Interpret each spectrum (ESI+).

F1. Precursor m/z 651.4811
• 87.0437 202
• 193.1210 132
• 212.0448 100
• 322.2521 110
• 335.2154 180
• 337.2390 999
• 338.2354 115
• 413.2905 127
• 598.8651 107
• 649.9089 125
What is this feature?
Low-mass fragments fit 87.0437 C4H7O2+. No formula scored well. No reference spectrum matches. Elutes at 361 s.

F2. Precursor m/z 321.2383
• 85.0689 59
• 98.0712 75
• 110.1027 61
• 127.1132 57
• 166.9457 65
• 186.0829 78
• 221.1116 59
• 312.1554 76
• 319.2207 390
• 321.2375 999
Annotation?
Best ion formula, uncertain: C18H34NaO3+. Another ion of the same compound would help confirm this. Elutes at 328 s.

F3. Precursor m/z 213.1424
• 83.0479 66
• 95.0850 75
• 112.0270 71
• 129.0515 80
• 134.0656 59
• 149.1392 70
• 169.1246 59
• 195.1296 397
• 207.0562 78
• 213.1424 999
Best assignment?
Low-mass fragments fit 149.1392 C5H17N4O+, 95.0850 C7H11+. No formula scored well. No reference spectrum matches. Elutes at 196 s.

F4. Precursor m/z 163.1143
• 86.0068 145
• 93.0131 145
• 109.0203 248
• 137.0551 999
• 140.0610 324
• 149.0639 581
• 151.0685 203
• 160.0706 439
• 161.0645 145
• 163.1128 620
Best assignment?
No formula scored well. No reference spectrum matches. Elutes at 214 s.

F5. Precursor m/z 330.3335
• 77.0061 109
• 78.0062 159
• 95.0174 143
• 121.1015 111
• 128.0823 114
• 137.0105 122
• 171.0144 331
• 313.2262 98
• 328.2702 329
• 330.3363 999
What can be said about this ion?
Low-mass fragments fit 121.1015 C9H13+. No formula scored well. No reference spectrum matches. Elutes at 369 s.

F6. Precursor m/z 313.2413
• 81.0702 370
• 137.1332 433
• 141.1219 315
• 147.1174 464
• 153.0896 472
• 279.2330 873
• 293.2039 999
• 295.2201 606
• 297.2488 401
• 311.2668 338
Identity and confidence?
Low-mass fragments fit 81.0702 C6H9+. No formula scored well. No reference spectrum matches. Elutes at 342 s.

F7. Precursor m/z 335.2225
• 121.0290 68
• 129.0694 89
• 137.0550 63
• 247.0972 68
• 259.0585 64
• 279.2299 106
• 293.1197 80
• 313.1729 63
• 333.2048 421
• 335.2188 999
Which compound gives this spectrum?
Best ion formula, uncertain: C20H31O4+. Elutes at 306 s.

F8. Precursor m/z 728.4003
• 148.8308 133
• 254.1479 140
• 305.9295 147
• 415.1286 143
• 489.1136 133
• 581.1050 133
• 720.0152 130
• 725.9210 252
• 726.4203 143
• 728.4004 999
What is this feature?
Best ion formula, uncertain: C36H54N7O9+. This scan alone may not settle the call. Elutes at 236 s.

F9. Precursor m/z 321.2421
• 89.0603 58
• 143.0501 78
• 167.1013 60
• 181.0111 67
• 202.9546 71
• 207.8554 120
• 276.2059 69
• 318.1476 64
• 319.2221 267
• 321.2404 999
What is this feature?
Best ion formula, uncertain: C20H33O3+. Elutes at 327 s.

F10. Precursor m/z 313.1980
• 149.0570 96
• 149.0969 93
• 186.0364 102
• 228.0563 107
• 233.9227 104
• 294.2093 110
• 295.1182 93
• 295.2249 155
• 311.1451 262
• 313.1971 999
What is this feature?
No formula scored well. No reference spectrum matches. Elutes at 251 s.

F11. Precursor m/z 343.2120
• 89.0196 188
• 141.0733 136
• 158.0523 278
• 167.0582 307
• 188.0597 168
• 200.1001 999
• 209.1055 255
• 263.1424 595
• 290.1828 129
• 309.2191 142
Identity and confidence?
No formula scored well. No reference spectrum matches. Elutes at 241 s.

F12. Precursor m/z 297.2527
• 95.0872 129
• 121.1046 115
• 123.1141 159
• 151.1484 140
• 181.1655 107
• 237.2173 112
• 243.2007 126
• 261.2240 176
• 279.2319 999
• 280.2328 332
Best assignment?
Low-mass fragments fit 151.1484 C11H19+. No formula scored well. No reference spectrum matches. Elutes at 352 s.

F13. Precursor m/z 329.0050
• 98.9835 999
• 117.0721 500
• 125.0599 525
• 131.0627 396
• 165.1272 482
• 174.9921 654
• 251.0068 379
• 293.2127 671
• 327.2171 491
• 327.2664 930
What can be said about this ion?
Low-mass fragments fit 125.0599 C7H9O2+. No formula scored well. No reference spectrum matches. Elutes at 296 s.

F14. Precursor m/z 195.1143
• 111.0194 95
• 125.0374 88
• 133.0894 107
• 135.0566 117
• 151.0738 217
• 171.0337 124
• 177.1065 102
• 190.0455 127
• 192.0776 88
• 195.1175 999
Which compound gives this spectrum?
No formula scored well. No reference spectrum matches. Elutes at 231 s.

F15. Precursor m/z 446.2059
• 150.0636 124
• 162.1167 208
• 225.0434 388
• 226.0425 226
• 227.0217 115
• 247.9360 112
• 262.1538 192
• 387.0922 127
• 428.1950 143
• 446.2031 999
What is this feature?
Neutral losses: H2O to 428.1950. No formula scored well. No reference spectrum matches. Elutes at 207 s.

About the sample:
Acquired on: maXis
Study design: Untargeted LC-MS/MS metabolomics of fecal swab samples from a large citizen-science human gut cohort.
Sample: run type: blank
Project: AmericanGut3K dataset
